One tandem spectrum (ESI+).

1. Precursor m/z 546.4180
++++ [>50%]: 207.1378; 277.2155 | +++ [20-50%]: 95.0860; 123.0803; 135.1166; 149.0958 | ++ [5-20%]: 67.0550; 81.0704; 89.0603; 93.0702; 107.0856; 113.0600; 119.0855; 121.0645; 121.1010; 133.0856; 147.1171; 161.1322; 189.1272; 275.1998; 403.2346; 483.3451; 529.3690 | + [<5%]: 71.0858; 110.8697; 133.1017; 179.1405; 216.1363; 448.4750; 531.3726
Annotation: Low-mass fragments fit 95.0860 C7H11+, 93.0702 C7H9+, 89.0603 C4H9O2+, 81.0704 C6H9+, 67.0550 C5H7+. Possible markers: 89.0603 (polyethylene glycol unit). No formula scored well. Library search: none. Retention 5.3 min.

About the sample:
Species: Alocasia macrorrhizos
Mass spectrometer: Q Exactive
Preparation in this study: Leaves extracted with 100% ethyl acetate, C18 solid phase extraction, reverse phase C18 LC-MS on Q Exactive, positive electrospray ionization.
Material: leaves
Method: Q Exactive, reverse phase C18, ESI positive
Extract: ethyl acetate (100%)
Title: sdiv ecometabolomics toydataset
